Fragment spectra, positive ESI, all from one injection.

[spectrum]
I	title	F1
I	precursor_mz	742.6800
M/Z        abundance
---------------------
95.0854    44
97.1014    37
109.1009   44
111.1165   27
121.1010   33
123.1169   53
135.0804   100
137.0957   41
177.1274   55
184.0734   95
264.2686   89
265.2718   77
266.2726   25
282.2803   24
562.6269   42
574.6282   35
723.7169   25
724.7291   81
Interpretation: Low-mass fragments fit 123.1169 C9H15+, 121.1010 C9H13+, 111.1165 C8H15+, 109.1009 C8H13+, 97.1014 C7H13+, 95.0854 C7H11+. No formula scored well. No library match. Eluted at 68.8 min.

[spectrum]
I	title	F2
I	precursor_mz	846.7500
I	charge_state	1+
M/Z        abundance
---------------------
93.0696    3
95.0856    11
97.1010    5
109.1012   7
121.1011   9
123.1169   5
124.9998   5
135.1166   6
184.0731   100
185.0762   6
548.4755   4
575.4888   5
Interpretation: Low-mass fragments fit 135.1166 C10H15+, 121.1011 C9H13+, 109.1012 C8H13+, 97.1010 C7H13+, 95.0856 C7H11+. No formula scored well. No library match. Eluted at 69.2 min.

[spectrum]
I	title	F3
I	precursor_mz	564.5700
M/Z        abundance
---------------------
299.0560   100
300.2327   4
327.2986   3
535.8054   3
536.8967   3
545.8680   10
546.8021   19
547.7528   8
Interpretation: Ion formula C37H74NO2+; adduct and structure open. This scan alone may not settle the call. Eluted at 68.8 min.

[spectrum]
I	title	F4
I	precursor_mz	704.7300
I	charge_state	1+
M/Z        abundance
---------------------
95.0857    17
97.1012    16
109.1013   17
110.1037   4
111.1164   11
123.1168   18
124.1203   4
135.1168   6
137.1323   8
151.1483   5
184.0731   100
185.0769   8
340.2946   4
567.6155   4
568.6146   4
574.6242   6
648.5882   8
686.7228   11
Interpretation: Precursor loses H2O to 686.7228. Low-mass fragments fit 137.1323 C10H17+, 135.1168 C10H15+, 123.1168 C9H15+, 111.1164 C8H15+, 109.1013 C8H13+, 97.1012 C7H13+, 95.0857 C7H11+. No formula scored well. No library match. Eluted at 68.9 min.

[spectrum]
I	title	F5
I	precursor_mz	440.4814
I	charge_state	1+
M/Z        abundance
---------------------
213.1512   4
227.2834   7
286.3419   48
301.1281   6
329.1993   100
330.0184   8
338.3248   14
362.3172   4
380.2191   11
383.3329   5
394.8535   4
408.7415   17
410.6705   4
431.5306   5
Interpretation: Ion formula C29H62NO+; adduct and structure open. This scan alone may not settle the call. Some main peaks are unassigned, so the spectrum may be mixed. Eluted at 68.8 min.

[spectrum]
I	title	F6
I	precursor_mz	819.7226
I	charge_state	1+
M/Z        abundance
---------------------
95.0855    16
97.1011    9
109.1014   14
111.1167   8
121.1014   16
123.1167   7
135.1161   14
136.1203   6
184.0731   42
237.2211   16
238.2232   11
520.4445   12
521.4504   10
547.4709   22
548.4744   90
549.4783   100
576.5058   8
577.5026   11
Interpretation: Low-mass fragments fit 135.1161 C10H15+, 123.1167 C9H15+, 121.1014 C9H13+, 111.1167 C8H15+, 109.1014 C8H13+, 97.1011 C7H13+, 95.0855 C7H11+. No formula scored well. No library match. Eluted at 69.0 min.

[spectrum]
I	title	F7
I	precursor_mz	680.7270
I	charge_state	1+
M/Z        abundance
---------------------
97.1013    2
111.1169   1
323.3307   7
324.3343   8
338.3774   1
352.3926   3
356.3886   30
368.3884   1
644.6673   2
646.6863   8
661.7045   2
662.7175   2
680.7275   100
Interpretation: Likely inorganic or metal-containing ion. This scan alone may not settle the call. Eluted at 69.1 min.

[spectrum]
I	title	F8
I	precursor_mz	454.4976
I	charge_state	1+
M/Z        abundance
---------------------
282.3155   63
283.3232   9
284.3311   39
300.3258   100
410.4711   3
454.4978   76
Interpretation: Likely formula C30H64NO ([M]+, ion C30H64NO+). Eluted at 69.0 min.
Peak assignments: 282.3155 C19H40N+ | 284.3311 C19H42N+ | 300.3258 C19H42NO+ | 454.4978 C30H64NO+ precursor

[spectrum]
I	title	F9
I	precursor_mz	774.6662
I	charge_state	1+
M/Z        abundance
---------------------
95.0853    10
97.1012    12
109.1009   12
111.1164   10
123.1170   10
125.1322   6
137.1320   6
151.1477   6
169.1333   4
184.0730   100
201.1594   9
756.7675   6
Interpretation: Low-mass fragments fit 151.1477 C11H19+, 137.1320 C10H17+, 125.1322 C9H17+, 123.1170 C9H15+, 111.1164 C8H15+, 109.1009 C8H13+, 97.1012 C7H13+, 95.0853 C7H11+. No formula scored well. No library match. Eluted at 69.4 min.

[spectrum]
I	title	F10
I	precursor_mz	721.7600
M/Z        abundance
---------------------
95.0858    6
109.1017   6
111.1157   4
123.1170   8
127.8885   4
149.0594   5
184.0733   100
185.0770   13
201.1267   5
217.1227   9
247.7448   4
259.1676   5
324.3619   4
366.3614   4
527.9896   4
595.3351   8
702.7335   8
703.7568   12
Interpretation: Low-mass fragments fit 123.1170 C9H15+, 109.1017 C8H13+, 95.0858 C7H11+. No formula scored well. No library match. Eluted at 68.8 min.

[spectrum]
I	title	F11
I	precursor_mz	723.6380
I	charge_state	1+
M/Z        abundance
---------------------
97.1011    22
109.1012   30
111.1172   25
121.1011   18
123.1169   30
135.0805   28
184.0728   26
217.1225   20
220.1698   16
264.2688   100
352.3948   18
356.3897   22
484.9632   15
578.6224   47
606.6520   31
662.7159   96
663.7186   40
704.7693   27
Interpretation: Low-mass fragments fit 123.1169 C9H15+, 121.1011 C9H13+, 111.1172 C8H15+, 109.1012 C8H13+, 97.1011 C7H13+. No formula scored well. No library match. Eluted at 68.7 min.

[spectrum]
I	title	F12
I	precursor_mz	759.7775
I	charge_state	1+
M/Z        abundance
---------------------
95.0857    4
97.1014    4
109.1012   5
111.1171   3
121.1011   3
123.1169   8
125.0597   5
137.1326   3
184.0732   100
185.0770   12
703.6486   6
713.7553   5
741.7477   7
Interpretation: Low-mass fragments fit 123.1169 C9H15+, 109.1012 C8H13+. No formula scored well. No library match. Eluted at 69.1 min.

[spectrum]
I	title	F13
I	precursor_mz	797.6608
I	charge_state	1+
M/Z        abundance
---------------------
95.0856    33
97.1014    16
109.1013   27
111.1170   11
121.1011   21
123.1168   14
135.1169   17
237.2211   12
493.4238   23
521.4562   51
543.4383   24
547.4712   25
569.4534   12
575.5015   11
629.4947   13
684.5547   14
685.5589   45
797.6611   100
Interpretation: Likely formula C49H90O6 ([M+Na]+, ion C49H90NaO6+). Class: Glycerolipids. Eluted at 69.0 min.
Peak assignments: 95.0856 C7H11+ | 97.1014 C7H13+ | 109.1013 C8H13+ | 111.1170 C8H15+ | 121.1011 C9H13+ | 123.1168 C9H15+ | 135.1169 C10H15+ | 237.2211 C16H29O+ | 569.4534 C35H62NaO4+ | 797.6611 C49H90NaO6+ precursor

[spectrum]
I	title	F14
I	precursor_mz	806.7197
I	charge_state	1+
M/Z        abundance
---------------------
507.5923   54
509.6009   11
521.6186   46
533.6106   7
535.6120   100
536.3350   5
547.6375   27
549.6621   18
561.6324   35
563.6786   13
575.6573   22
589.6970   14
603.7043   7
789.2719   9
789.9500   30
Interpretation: Ion formula C50H96NO6+; adduct and structure open. This scan alone may not settle the call. Eluted at 69.4 min.

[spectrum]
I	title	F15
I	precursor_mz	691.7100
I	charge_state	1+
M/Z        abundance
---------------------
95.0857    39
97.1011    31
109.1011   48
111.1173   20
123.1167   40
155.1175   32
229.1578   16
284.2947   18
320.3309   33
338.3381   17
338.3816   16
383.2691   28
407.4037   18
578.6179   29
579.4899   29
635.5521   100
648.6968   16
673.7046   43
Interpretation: Low-mass fragments fit 123.1167 C9H15+, 111.1173 C8H15+, 109.1011 C8H13+, 97.1011 C7H13+, 95.0857 C7H11+. No formula scored well. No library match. Eluted at 69.1 min.

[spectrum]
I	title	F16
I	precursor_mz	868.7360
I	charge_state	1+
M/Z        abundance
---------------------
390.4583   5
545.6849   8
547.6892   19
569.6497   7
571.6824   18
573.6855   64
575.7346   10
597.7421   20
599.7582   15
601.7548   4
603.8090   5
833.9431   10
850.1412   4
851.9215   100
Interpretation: Tentative composition C55H98NO6+. Some main peaks are unassigned, so the spectrum may be mixed. Eluted at 69.0 min.

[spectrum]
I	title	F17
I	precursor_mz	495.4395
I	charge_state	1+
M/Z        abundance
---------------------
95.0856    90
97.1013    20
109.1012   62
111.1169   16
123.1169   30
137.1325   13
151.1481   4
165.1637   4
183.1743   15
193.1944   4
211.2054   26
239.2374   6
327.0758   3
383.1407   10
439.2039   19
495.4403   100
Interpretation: Tentative composition C31H59O4+. Eluted at 68.8 min.
Peak assignments: 95.0856 C7H11+ | 97.1013 C7H13+ | 109.1012 C8H13+ | 111.1169 C8H15+ | 123.1169 C9H15+ | 137.1325 C10H17+ | 183.1743 C12H23O+ | 193.1944 C14H25+ | 211.2054 C14H27O+ | 239.2374 C16H31O+ | 495.4403 C31H59O4+ precursor

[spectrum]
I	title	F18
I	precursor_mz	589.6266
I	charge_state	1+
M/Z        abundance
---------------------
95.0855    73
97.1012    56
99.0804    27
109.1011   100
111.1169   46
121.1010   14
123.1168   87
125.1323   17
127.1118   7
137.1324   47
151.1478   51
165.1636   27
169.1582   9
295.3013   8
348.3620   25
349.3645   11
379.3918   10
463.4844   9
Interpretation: Tentative composition C41H81O+. Eluted at 69.1 min.
Peak assignments: 95.0855 C7H11+ | 97.1012 C7H13+ | 99.0804 C6H11O+ | 109.1011 C8H13+ | 111.1169 C8H15+ | 121.1010 C9H13+ | 123.1168 C9H15+ | 125.1323 C9H17+ | 127.1118 C8H15O+ | 137.1324 C10H17+ | 151.1478 C11H19+ | 165.1636 C12H21+ | 169.1582 C11H21O+ | 295.3013 C20H39O+ | 379.3918 C26H51O+ | 463.4844 C32H63O+

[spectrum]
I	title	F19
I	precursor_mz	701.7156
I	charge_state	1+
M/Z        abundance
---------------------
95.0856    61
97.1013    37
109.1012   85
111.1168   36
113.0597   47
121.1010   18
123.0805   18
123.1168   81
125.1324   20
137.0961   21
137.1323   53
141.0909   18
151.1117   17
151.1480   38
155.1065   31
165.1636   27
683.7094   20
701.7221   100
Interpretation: Precursor loses H2O to 683.7094. Ranked ion formulas (unconfirmed): C48H93O2+ (score 0.77, explains 100%). Under C48H93O2+: assigned ions: 683.7094 C48H91O+, 165.1636 C12H21+, 155.1065 C9H15O2+, 151.1480 C11H19+, 151.1117 C10H15O+, 141.0909 C8H13O2+, 137.1323 C10H17+, 137.0961 C9H13O+, 125.1324 C9H17+, 123.1168 C9H15+, 123.0805 C8H11O+, 121.1010 C9H13+, 113.0597 C6H9O2+, 111.1168 C8H15+, 109.1012 C8H13+, 97.1013 C7H13+, 95.0856 C7H11+. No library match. Eluted at 69.3 min.

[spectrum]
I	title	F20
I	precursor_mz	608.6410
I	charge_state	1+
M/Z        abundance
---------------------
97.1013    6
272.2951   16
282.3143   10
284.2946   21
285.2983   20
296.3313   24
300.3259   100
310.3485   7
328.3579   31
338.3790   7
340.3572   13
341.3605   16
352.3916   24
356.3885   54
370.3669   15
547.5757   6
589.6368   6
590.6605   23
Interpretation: Likely inorganic or metal-containing ion. This scan alone may not settle the call. Eluted at 69.1 min.

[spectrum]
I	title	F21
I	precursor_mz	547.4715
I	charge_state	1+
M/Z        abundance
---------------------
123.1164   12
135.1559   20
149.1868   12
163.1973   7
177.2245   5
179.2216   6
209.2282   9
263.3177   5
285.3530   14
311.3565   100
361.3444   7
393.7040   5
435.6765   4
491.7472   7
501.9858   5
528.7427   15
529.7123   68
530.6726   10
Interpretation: Ion formula C35H63O4+; adduct and structure open. This scan alone may not settle the call. Eluted at 69.0 min.

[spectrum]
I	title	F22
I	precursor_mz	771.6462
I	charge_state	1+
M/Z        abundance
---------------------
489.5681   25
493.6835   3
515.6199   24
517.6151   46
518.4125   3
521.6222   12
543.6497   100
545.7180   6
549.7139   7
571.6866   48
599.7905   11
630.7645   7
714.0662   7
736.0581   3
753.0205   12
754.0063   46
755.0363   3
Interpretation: Ion formula C47H88NaO6+; adduct and structure open. This scan alone may not settle the call. Eluted at 68.9 min.

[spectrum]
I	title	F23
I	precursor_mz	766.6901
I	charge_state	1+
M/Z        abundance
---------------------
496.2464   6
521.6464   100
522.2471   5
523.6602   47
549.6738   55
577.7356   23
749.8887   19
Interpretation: Tentative composition C47H92NO6+. Eluted at 69.0 min.

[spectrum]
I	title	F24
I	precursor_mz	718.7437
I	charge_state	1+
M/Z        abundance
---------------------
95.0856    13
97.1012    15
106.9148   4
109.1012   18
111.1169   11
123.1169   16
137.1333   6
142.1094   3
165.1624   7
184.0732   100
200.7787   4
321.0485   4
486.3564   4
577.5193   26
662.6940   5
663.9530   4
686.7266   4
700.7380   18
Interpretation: Low-mass fragments fit 137.1333 C10H17+, 123.1169 C9H15+, 111.1169 C8H15+, 109.1012 C8H13+, 97.1012 C7H13+, 95.0856 C7H11+. No formula scored well. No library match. Eluted at 69.4 min.

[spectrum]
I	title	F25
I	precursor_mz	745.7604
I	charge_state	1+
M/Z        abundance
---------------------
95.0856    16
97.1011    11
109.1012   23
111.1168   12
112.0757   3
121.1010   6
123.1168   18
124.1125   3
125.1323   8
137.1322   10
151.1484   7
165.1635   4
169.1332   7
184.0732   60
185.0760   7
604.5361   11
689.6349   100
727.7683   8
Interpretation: Low-mass fragments fit 151.1484 C11H19+, 137.1322 C10H17+, 125.1323 C9H17+, 123.1168 C9H15+, 121.1010 C9H13+, 111.1168 C8H15+, 109.1012 C8H13+, 97.1011 C7H13+, 95.0856 C7H11+. No formula scored well. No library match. Eluted at 69.1 min.

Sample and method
Sample origin: Homo sapiens
Acquired on: LTQ Orbitrap Velos
Material: primary human airway epithelial cells
Method: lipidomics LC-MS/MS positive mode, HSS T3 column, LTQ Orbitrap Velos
Time: 24 h
Treatment: icMERS-CoV infection
Study: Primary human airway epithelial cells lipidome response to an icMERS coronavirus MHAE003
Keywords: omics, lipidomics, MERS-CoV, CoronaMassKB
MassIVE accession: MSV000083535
